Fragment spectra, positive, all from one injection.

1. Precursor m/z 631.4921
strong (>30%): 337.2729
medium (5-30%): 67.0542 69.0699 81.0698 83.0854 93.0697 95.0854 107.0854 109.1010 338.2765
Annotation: Best ion formula, uncertain: C39H67O6+. Estimated probability 0.81. Observed at 552 s.
Peaks: m/z 67.0542 C5H7+ | m/z 69.0699 C5H9+ | m/z 81.0698 C6H9+ | m/z 83.0854 C6H11+ | m/z 93.0697 C7H9+ | m/z 95.0854 C7H11+ | m/z 107.0854 C8H11+ | m/z 109.1010 C8H13+ | m/z 337.2729 C21H37O3+

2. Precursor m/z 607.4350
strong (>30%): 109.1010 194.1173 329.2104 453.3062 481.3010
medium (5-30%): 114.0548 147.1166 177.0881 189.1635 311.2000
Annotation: Best ion formula, uncertain: C39H59O5+. Estimated probability 0.59. Observed at 557 s.
Peaks: m/z 109.1010 C8H13+ | m/z 147.1166 C11H15+ | m/z 189.1635 C14H21+ | m/z 311.2000 C21H27O2+ | m/z 329.2104 C21H29O3+

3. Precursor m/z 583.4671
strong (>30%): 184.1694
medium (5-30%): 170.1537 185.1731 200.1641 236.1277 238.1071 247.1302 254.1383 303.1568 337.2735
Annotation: Best ion formula, uncertain: C33H63N2O6+. Another ion of the same compound would help confirm this. Estimated probability 0.73. Observed at 552 s.
Peaks: m/z 170.1537 C10H20NO+ | m/z 184.1694 C11H22NO+ | m/z 200.1641 C11H22NO2+ | m/z 236.1277 C13H18NO3+ | m/z 238.1071 C12H16NO4+ | m/z 254.1383 C13H20NO4+ | m/z 337.2735 C21H37O3+

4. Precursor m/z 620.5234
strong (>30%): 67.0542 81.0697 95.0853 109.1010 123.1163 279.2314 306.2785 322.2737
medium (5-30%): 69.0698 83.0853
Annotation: Best ion formula, uncertain: C38H70NO5+. Estimated probability 0.81. Observed at 557 s.
Peaks: m/z 67.0542 C5H7+ | m/z 69.0698 C5H9+ | m/z 81.0697 C6H9+ | m/z 83.0853 C6H11+ | m/z 95.0853 C7H11+ | m/z 109.1010 C8H13+ | m/z 123.1163 C9H15+ | m/z 279.2314 C18H31O2+ | m/z 306.2785 C20H36NO+ | m/z 322.2737 C20H36NO2+

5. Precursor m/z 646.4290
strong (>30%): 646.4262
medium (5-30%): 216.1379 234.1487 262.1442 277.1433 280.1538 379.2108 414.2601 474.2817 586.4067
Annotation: Likely formula C35H61NO8 ([M+Na]+, ion C35H61NNaO8+). A better scan would help confirm this. Estimated probability 0.71. Observed at 552 s.
Peaks: m/z 216.1379 C14H18NO+ | m/z 234.1487 C14H20NO2+ | m/z 262.1442 C15H20NO3+ | m/z 277.1433 C16H21O4+ | m/z 280.1538 C15H22NO4+ | m/z 379.2108 C21H31O6+ | m/z 414.2601 C23H37NNaO4+ | m/z 474.2817 C25H41NNaO6+ | m/z 586.4067 C33H57NNaO6+ (loss of C2H4O2) | m/z 646.4262 C35H61NNaO8+ (precursor)

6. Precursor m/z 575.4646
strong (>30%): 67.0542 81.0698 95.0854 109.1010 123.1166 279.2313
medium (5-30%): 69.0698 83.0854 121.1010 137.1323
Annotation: Best ion formula, uncertain: C36H63O5+. Observed at 554 s.
Peaks: m/z 67.0542 C5H7+ | m/z 69.0698 C5H9+ | m/z 81.0698 C6H9+ | m/z 83.0854 C6H11+ | m/z 95.0854 C7H11+ | m/z 109.1010 C8H13+ | m/z 123.1166 C9H15+ | m/z 137.1323 C10H17+ | m/z 279.2313 C18H31O2+

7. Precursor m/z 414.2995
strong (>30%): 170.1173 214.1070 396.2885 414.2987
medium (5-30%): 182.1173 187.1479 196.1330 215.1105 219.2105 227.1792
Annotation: Likely formula C26H39NO3 ([M+H]+, ion C26H40NO3+). Estimated probability 0.99. Observed at 553 s.
Peaks: m/z 170.1173 C9H16NO2+ | m/z 182.1173 C10H16NO2+ | m/z 187.1479 C14H19+ | m/z 196.1330 C11H18NO2+ | m/z 219.2105 C16H27+ | m/z 227.1792 C17H23+ | m/z 396.2885 C26H38NO2+ (loss of H2O) | m/z 414.2987 C26H40NO3+ (precursor)
Candidates for C26H39NO3 [M+H]+, with the chance of each: CC=C(C)C1C=CC2CC(C)CC(C)C2C1C(O)=C1C(=O)C(C(C)CC)N(C)C1=O, p=0.28 | Trichobotrysin E, CC=C(C)C1C(C)=CC2CCCC(C)C2C1C(O)=C1C(=O)C(C(C)CC)N(C)C1=O, p=0.17 | none of these, p=0.55

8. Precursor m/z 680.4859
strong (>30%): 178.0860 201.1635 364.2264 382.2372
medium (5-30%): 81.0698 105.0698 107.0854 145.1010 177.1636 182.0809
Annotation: By mass alone: 145.1010 C11H13+, 107.0854 C8H11+, 105.0698 C8H9+, 81.0698 C6H9+. Candidate ion formulas, none certain: C42H66NO6+, score 0.15. Observed at 552 s.

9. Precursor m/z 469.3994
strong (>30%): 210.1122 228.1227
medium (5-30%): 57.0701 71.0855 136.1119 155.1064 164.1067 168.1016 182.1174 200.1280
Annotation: Candidate ion formulas, none certain: C27H53N2O4+, score 0.76. The first would be C27H52N2O4 as [M+H]+. If C27H53N2O4+: fragments: 228.1227 C11H18NO4+, 210.1122 C11H16NO3+, 200.1280 C10H18NO3+, 182.1174 C10H16NO2+, 168.1016 C9H14NO2+, 164.1067 C10H14NO+, 155.1064 C9H15O2+, 136.1119 C9H14N+, 71.0855 C5H11+, 57.0701 C4H9+. Observed at 554 s.

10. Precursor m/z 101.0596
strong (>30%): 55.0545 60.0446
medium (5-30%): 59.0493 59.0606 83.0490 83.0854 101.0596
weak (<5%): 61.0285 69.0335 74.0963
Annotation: The ion is C5H9O2+. Possibly formed in the source. Observed at 556 s.

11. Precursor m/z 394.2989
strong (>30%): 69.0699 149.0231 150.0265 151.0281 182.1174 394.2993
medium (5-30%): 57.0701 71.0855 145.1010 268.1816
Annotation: By mass alone: 145.1010 C11H13+, 71.0855 C5H11+, 69.0699 C5H9+, 57.0701 C4H9+. Observed at 556 s.

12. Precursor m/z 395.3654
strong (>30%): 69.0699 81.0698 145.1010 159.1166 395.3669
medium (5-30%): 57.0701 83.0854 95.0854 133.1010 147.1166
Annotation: Likely formula C29H50O2 ([M+H-2H2O]+, ion C29H47+). Class: Steroids and steroid derivatives. Estimated probability 0.86. Observed at 557 s.
Peaks: m/z 57.0701 C4H9+ | m/z 69.0699 C5H9+ | m/z 81.0698 C6H9+ | m/z 83.0854 C6H11+ | m/z 95.0854 C7H11+ | m/z 133.1010 C10H13+ | m/z 145.1010 C11H13+ | m/z 147.1166 C11H15+ | m/z 159.1166 C12H15+ | m/z 395.3669 C29H47+ (precursor)

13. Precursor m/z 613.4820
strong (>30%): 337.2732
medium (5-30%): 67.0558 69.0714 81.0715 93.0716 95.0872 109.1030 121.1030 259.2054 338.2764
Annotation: The ion is C39H65O5+. Another ion of the same compound would help confirm this. Observed at 553 s.

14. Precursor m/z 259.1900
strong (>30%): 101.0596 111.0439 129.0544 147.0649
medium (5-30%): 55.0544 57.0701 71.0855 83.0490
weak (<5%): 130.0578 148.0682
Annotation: Likely Mono(2-ethylhexyl) adipate, CCCCC(CC)COC(=O)CCCCC(=O)O or a close isomer (C14H26O4, [M+H]+). Class: Fatty Acyls. Estimated probability 0.83. Observed at 556 s.
Peaks: m/z 55.0544 C4H7+ | m/z 57.0701 C4H9+ | m/z 71.0855 C5H11+ | m/z 83.0490 C5H7O+ | m/z 101.0596 C5H9O2+ | m/z 111.0439 C6H7O2+ | m/z 129.0544 C6H9O3+ | m/z 147.0649 C6H11O4+
Candidates for C14H26O4 [M+H]+, with the chance of each: Mono(2-ethylhexyl) adipate, CCCCC(CC)COC(=O)CCCCC(=O)O, p=0.40 | Diisobutyl adipate, CC(C)COC(=O)CCCCC(=O)OCC(C)C, p=0.04 | none of these, p=0.56

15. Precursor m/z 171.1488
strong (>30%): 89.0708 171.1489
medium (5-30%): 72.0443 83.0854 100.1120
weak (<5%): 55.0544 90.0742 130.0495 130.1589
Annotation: Tentatively 3-Cyclohexyl-1,1-dimethylurea, CN(C)C(=O)NC1CCCCC1 (C9H18N2O, [M+H]+). Estimated probability 0.52. Observed at 557 s.
Peaks: m/z 72.0443 C3H6NO+ (loss of C6H13N) | m/z 83.0854 C6H11+ (loss of C3H8N2O) | m/z 89.0708 C3H9N2O+ (loss of C6H10) | m/z 100.1120 C6H14N+ (loss of C3H5NO) | m/z 171.1489 C9H19N2O+ (precursor)
Candidates for C9H18N2O [M+H]+, with the chance of each: 3-Cyclohexyl-1,1-dimethylurea, CN(C)C(=O)NC1CCCCC1, p=0.52 | none of these, p=0.48

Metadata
Source: Alternaria
MS platform: Q Exactive
Study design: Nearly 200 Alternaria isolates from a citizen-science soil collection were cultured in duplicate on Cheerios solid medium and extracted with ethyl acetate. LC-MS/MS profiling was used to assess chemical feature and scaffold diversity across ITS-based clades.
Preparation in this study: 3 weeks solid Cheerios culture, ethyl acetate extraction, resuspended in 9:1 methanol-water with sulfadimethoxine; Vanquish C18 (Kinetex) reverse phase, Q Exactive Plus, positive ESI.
Sample: extract: ethyl acetate; method: C18 reverse phase, positive ESI, Q Exactive; material: fungal culture extract; time: 3 weeks
Study: Chemical and Genetic Fungal Diversity
Accession: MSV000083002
